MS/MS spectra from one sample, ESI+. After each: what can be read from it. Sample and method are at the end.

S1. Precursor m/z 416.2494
89.0598 / 45 C4H9O2+
117.0547 / 100 C5H9O3+
133.0860 / 32 C6H13O3+
161.0811 / 11 C7H13O4+
177.1124 / 8 C8H17O4+
243.1020 / 5
271.1331 / 5
275.1280 / 5
289.1075 / 7
289.1437 / 5
299.1282 / 5
303.1231 / 6
307.1180 / 5
317.1022 / 7
317.1388 / 11
321.0970 / 5
321.1339 / 5
335.1126 / 11
335.1494 / 10
345.1338 / 9
353.1233 / 8
363.1068 / 10
363.1448 / 16
381.1172 / 15
381.1558 / 15
399.1279 / 6
399.2228 / 7 C17H35O10+ loss of NH3
416.2493 / 6 C17H38NO10+ precursor
Result: [M+NH4]+ of C17H34O10; a weak lead is COC(=O)COCCOCCOCCOCCOCCOCCOCCO or something close to it. Class: Carboxylic acids and derivatives. Observed at 4.3 min.
Possible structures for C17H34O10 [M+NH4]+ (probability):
- 38% COC(=O)COCCOCCOCCOCCOCCOCCOCCO
- 62% none of these

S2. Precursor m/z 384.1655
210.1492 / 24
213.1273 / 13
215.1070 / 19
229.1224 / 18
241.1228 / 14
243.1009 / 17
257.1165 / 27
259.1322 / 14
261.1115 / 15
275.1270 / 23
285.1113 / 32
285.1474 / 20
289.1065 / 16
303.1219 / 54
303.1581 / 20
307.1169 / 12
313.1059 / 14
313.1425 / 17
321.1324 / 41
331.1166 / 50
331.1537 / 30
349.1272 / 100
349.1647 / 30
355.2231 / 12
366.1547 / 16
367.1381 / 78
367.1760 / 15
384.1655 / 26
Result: Composition C18H26NO8+; not identified further. Observed at 4.3 min.

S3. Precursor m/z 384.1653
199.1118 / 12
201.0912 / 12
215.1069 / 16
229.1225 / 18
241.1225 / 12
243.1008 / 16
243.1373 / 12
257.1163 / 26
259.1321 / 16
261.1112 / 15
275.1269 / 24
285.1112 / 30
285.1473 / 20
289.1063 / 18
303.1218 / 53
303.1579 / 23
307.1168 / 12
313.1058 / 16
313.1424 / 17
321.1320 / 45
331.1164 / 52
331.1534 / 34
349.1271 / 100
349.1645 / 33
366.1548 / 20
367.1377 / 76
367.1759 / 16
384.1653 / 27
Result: Composition C18H26NO8+; not identified further. Observed at 4.4 min.

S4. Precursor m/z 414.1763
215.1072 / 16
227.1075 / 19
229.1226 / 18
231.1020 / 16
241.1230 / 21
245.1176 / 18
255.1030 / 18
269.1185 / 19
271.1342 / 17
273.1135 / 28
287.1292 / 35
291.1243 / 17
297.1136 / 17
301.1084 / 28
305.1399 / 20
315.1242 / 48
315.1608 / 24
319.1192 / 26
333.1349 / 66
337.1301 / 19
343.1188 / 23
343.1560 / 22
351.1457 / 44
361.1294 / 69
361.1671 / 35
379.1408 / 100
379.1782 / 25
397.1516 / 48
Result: Ion C19H28NO9+, likely [M+NH4]+ of C19H24O9; structure open. Observed at 4.5 min.

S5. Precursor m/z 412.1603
131.0705 / 27 C6H11O3+
215.1072 / 21 C14H15O2+
227.1073 / 21 C15H15O2+
241.1228 / 19 C16H17O2+
243.1021 / 19 C15H15O3+
257.1179 / 23 C16H17O3+
271.0973 / 19 C16H15O4+
271.1333 / 25 C17H19O3+
285.1127 / 33 C17H17O4+
285.1489 / 27 C18H21O3+
299.1285 / 21 C18H19O4+
303.1234 / 27 C17H19O5+
313.1073 / 31 C18H17O5+ loss of CH9NO4
313.1441 / 49
317.1027 / 19 C17H17O6+ loss of C2H9NO3
317.1394 / 24 C18H21O5+ loss of CH5NO4
331.1180 / 59 C18H19O6+ loss of CH7NO3
331.1549 / 53
341.1391 / 34
349.1288 / 51 C18H21O7+ loss of CH5NO2
349.1657 / 27
359.1122 / 46 C19H19O7+ loss of 2 H2O + NH3
359.1500 / 79
377.1232 / 90 C19H21O8+ loss of H2O + NH3
377.1611 / 100
394.1510 / 22 C19H24NO8+ loss of H2O
395.1342 / 70 C19H23O9+ loss of NH3
395.1729 / 50
Result: Composition C19H26NO9+; not identified further. Observed at 4.5 min.

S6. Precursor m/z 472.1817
95.0493 / 28 C6H7O+
109.0650 / 27 C7H9O+
285.1125 / 30
299.1284 / 31 C18H19O4+
313.1077 / 32 C18H17O5+
313.1443 / 30 C19H21O4+
327.1231 / 43 C19H19O5+
331.1181 / 35 C18H19O6+
341.1023 / 26 C19H17O6+
345.1340 / 41 C19H21O6+
355.1173 / 31 C20H19O6+
355.1552 / 31
359.1127 / 39 C19H19O7+
359.1505 / 26 C20H23O6+
363.1451 / 29 C19H23O7+
373.1281 / 54 C20H21O7+ loss of CH9NO4
373.1664 / 46
377.1237 / 39 C19H21O8+ loss of C2H9NO3
391.1390 / 74 C20H23O8+ loss of CH7NO3
391.1776 / 29
401.1220 / 31
401.1609 / 46
409.1493 / 43 C20H25O9+ loss of CH5NO2
419.1337 / 87 C21H23O9+ loss of 2 H2O + NH3
419.1742 / 52
437.1379 / 100
437.1891 / 33
455.1510 / 34
Result: Ion C21H30NO11+, likely [M+NH4]+ of C21H26O11; structure open. Observed at 4.6 min.

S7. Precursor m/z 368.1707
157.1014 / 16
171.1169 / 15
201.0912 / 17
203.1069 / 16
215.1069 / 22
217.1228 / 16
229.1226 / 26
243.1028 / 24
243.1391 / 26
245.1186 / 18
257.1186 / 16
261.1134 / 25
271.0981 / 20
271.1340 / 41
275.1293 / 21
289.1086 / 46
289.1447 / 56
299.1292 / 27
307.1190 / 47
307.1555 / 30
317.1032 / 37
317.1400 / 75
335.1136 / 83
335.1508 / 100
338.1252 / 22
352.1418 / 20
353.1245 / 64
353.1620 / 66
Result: Ion formula probably C18H26NO7+. Observed at 4.6 min.

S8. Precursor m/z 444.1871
95.0492 / 21 C6H7O+
113.0598 / 23 C6H9O2+
119.0705 / 44 C5H11O3+
127.0755 / 31 C7H11O2+
141.0547 / 65 C7H9O3+
205.1071 / 39 C9H17O5+
243.1019 / 21 C15H15O3+
257.1178 / 27
271.1331 / 20 C17H19O3+
285.1125 / 30 C17H17O4+
299.1282 / 33 C18H19O4+
303.1231 / 31 C17H19O5+
313.1073 / 23 C18H17O5+
317.1387 / 35 C18H21O5+
327.1227 / 27 C19H19O5+
331.1180 / 38 C18H19O6+
345.1336 / 59 C19H21O6+ loss of CH9NO4
345.1707 / 20
349.1285 / 39 C18H21O7+ loss of C2H9NO3
363.1444 / 75 C19H23O7+ loss of CH7NO3
373.1283 / 42 C20H21O7+ loss of H9NO3
373.1665 / 22
377.1235 / 21 C19H21O8+ loss of CH9NO2
381.1554 / 36 C19H25O8+ loss of CH5NO2
391.1389 / 87 C20H23O8+ loss of 2 H2O + NH3
391.1778 / 27
409.1500 / 100 C20H25O9+ loss of H2O + NH3
427.1622 / 30
Result: Ion C20H30NO10+, likely [M+NH4]+ of C20H26O10; structure open. This scan alone may not settle the call. Observed at 4.6 min.

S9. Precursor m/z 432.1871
87.0442 / 100 C4H7O2+
89.0598 / 20 C4H9O2+
95.0492 / 10 C6H7O+
113.0598 / 15 C6H9O2+
131.0704 / 17 C6H11O3+
133.0860 / 14 C6H13O3+
175.0970 / 9 C8H15O4+
273.1132 / 8 C16H17O4+
277.1083 / 6
287.1288 / 8 C17H19O4+
291.1240 / 9 C16H19O5+
301.1082 / 6 C17H17O5+
305.1397 / 7 C17H21O5+
315.1239 / 8 C18H19O5+
319.1191 / 10 C17H19O6+
323.1139 / 6 C16H19O7+
333.1347 / 14 C18H21O6+ loss of CH9NO4
337.1297 / 8 C17H21O7+ loss of C2H9NO3
347.1140 / 6 C18H19O7+ loss of CH11NO3
351.1077 / 6 C17H19O8+ loss of C2H11NO2
351.1457 / 16
361.1292 / 11 C19H21O7+ loss of H9NO3
361.1668 / 6
365.1248 / 6 C18H21O8+ loss of CH9NO2
369.1559 / 8 C18H25O8+ loss of CH5NO2
379.1406 / 21
379.1785 / 6
397.1513 / 19
Result: Ion C19H30NO10+, likely [M+NH4]+ of C19H26O10; structure open. Observed at 4.6 min.

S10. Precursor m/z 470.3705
100.1121 / 23 C6H14N+
128.0706 / 2
139.0865 / 2
182.1541 / 6 C11H20NO+
209.1650 / 28 C12H21N2O+
210.1489 / 25 C12H20NO2+
226.1915 / 10 C12H24N3O+
228.1597 / 2
326.2805 / 5 C18H36N3O2+
336.2284 / 9
435.3333 / 28 C24H43N4O3+ loss of H2O + NH3
453.3438 / 100 C24H45N4O4+ loss of NH3
Result: [M+NH4]+ of C24H44N4O4; best candidate, uncertain: O=C1CCCCC(=O)NCCCCCCNC(=O)CCCCC(=O)NCCCCCCN1. Class: Lactams. Observed at 4.6 min.
Possible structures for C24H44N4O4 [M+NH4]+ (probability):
- 68% O=C1CCCCC(=O)NCCCCCCNC(=O)CCCCC(=O)NCCCCCCN1
- 32% none of these

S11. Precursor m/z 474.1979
83.0494 / 5 C5H7O+
87.0443 / 9 C4H7O2+
89.0599 / 19 C4H9O2+
95.0493 / 5 C6H7O+
103.0391 / 53 C4H7O3+
103.0755 / 8 C5H11O2+
109.0650 / 6 C7H9O+
117.0548 / 100 C5H9O3+
127.0756 / 36 C7H11O2+
133.0861 / 15 C6H13O3+
147.0654 / 5 C6H11O4+
157.0862 / 7 C8H13O3+
161.0810 / 11 C7H13O4+
273.1123 / 5
287.1278 / 5
315.1225 / 6 C18H19O5+
329.1384 / 5 C19H21O5+
333.1335 / 5 C18H21O6+
343.1175 / 6 C19H19O6+
357.1332 / 5 C20H21O6+
361.1278 / 6 C19H21O7+
375.1437 / 10 C20H23O7+ loss of CH9NO4
379.1389 / 6 C19H23O8+ loss of C2H9NO3
393.1546 / 11 C20H25O8+ loss of CH7NO3
403.1382 / 8 C21H23O8+ loss of H9NO3
411.1715 / 5
421.1474 / 14
439.1614 / 12 C21H27O10+ loss of H2O + NH3
Result: Ion C21H32NO11+, likely [M+NH4]+ of C21H28O11; structure open. Observed at 4.7 min.

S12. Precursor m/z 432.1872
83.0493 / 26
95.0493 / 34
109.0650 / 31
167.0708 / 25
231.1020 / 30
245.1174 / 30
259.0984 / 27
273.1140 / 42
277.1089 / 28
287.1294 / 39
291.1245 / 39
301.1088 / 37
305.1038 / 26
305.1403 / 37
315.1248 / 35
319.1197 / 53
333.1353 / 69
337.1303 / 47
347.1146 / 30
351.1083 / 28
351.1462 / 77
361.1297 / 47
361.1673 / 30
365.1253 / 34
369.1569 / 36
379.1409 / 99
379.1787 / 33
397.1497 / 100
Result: Ion C19H30NO10+, likely [M+NH4]+ of C19H26O10; structure open. Observed at 4.7 min.

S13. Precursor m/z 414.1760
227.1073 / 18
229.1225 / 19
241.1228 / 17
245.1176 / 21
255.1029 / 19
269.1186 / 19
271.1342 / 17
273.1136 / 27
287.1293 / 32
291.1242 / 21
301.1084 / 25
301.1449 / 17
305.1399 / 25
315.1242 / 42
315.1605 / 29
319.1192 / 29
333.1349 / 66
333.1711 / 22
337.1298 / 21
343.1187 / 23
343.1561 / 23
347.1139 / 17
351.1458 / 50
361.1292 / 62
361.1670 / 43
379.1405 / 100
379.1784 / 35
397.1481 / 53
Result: Ion C19H28NO9+, likely [M+NH4]+ of C19H24O9; structure open. Observed at 4.8 min.

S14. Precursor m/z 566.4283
96.0808 / 13 C6H10N+
113.1074 / 6 C6H13N2+
114.0914 / 47 C6H12NO+
115.0754 / 1
132.1020 / 1
208.1811 / 3 C12H22N3+
209.1650 / 40 C12H21N2O+
210.1488 / 2 C12H20NO2+
226.1916 / 14 C12H24N3O+
227.1756 / 5 C12H23N2O2+
228.1597 / 18 C12H22NO3+
245.1857 / 1
321.2651 / 3 C18H33N4O+
322.2492 / 29 C18H32N3O2+
339.2758 / 8 C18H35N4O2+
340.2599 / 3 C18H34N3O3+
341.2437 / 6 C18H33N2O4+
434.3497 / 2 C24H44N5O2+
435.3333 / 21 C24H43N4O3+
452.3594 / 3 C24H46N5O3+
453.3437 / 6 C24H45N4O4+
548.4175 / 44 C30H54N5O4+ loss of H2O
566.4282 / 100 C30H56N5O5+ precursor
Result: [M+H]+ of C30H55N5O5; best candidate, uncertain: O=C1CCCCCNC(=O)CCCCCNC(=O)CCCCCNC(=O)CCCCCNC(=O)CCCCCN1. Observed at 4.8 min.
Possible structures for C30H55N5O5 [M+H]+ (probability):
- 58% O=C1CCCCCNC(=O)CCCCCNC(=O)CCCCCNC(=O)CCCCCNC(=O)CCCCCN1
- 42% none of these

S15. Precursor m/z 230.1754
84.0809 / 2
112.1122 / 28 C7H14N+
130.1228 / 32 C7H16NO+
174.1127 / 100 C8H16NO3+ loss of C4H8
230.1752 / 36 C12H24NO3+ precursor
Result: [M+H]+ of C12H23NO3, probably Icaridin, CCC(C)OC(=O)N1CCCCC1CCO. Class: Piperidines. Observed at 4.8 min.
Possible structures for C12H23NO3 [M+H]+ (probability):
- 81% Icaridin, CCC(C)OC(=O)N1CCCCC1CCO
- 19% none of these

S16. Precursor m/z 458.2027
89.0599 / 42 C4H9O2+
99.0443 / 37 C5H7O2+
111.0443 / 32 C6H7O2+
115.0755 / 65 C6H11O2+
133.0860 / 28 C6H13O3+
285.1127 / 25
299.1281 / 34 C18H19O4+
303.1233 / 27
313.1441 / 37 C19H21O4+
317.1389 / 36 C18H21O5+
327.1232 / 31 C19H19O5+
331.1177 / 24 C18H19O6+
331.1547 / 33 C19H23O5+
341.1388 / 34 C20H21O5+
345.1340 / 45 C19H21O6+
349.1286 / 26 C18H21O7+
359.1496 / 70 C20H23O6+ loss of CH9NO4
363.1451 / 37 C19H23O7+ loss of C2H9NO3
377.1224 / 37 C19H21O8+ loss of C2H11NO2
377.1607 / 68 C20H25O7+ loss of CH7NO3
387.1443 / 55 C21H23O7+ loss of H9NO3
391.1416 / 26
395.1332 / 30 C19H23O9+ loss of C2H9NO
395.1721 / 29
405.1550 / 97 C21H25O8+ loss of 2 H2O + NH3
423.1236 / 33
423.1710 / 100
441.1860 / 29
Result: Ion C21H32NO10+, likely [M+NH4]+ of C21H28O10; structure open. Observed at 4.9 min.

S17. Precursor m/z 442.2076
255.1021 / 25
269.1176 / 26
273.1127 / 24
283.1330 / 30 C18H19O3+
287.1283 / 29
297.1489 / 24 C19H21O3+
301.1075 / 30
301.1439 / 31 C18H21O4+
315.1231 / 40 C18H19O5+
315.1596 / 28 C19H23O4+
325.1439 / 29 C20H21O4+
329.1023 / 25 C18H17O6+
329.1390 / 32 C19H21O5+
333.1335 / 31 C18H21O6+
343.1176 / 42 C19H19O6+ loss of C2H13NO3
343.1548 / 55 C20H23O5+ loss of CH9NO4
347.1128 / 31 C18H19O7+ loss of C3H13NO2
347.1501 / 27 C19H23O6+ loss of C2H9NO3
361.1281 / 68 C19H21O7+ loss of C2H11NO2
361.1658 / 55 C20H25O6+ loss of CH7NO3
371.1495 / 45 C21H23O6+ loss of H9NO3
379.1391 / 53 C19H23O8+ loss of C2H9NO
389.1220 / 55
389.1606 / 79 C21H25O7+ loss of 2 H2O + NH3
407.1333 / 100
407.1719 / 86 C21H27O8+ loss of H2O + NH3
425.1438 / 45
425.1855 / 33
Result: Ion C21H32NO9+, likely [M+NH4]+ of C21H28O9; structure open. Observed at 4.9 min.

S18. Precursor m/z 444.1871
87.0443 / 34 C4H7O2+
89.0599 / 22 C4H9O2+
95.0493 / 19 C6H7O+
99.0442 / 24 C5H7O2+
215.1074 / 20 C14H15O2+
257.1176 / 23
271.1331 / 20 C17H19O3+
285.1126 / 31 C17H17O4+
299.1283 / 27 C18H19O4+
303.1232 / 32 C17H19O5+
313.1074 / 19 C18H17O5+
317.1389 / 35 C18H21O5+
327.1229 / 23 C19H19O5+
331.1179 / 35 C18H19O6+
335.1496 / 21 C18H23O6+
345.1337 / 54 C19H21O6+ loss of CH9NO4
345.1708 / 22
349.1287 / 37 C18H21O7+ loss of C2H9NO3
363.1444 / 67 C19H23O7+ loss of CH7NO3
373.1281 / 31 C20H21O7+ loss of H9NO3
373.1663 / 23
377.1235 / 23 C19H21O8+ loss of CH9NO2
381.1555 / 40 C19H25O8+ loss of CH5NO2
391.1389 / 71 C20H23O8+ loss of 2 H2O + NH3
391.1775 / 32
395.1318 / 19
409.1477 / 100
427.1598 / 33 C20H27O10+ loss of NH3
Result: Ion C20H30NO10+, likely [M+NH4]+ of C20H26O10; structure open. Observed at 4.9 min.

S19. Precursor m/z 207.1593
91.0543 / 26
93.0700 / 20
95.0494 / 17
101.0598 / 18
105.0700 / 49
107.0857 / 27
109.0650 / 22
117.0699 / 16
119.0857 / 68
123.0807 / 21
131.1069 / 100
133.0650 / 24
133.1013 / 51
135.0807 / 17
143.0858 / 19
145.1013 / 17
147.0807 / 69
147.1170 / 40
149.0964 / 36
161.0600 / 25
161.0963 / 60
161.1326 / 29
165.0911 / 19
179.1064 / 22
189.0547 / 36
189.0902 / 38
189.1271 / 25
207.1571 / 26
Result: Ion C10H23O4+, likely [M+H]+ of C10H22O4; structure open. Observed at 4.9 min.

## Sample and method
Source given for the study: environmental samples
Instrument: Q Exactive
Study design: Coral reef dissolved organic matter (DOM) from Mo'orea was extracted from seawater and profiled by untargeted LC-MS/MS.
Material: seawater DOM (PPL extract)
Setting: coral reef, Mo'orea
Method: Q Exactive LC-MS/MS, PPL extract
Project: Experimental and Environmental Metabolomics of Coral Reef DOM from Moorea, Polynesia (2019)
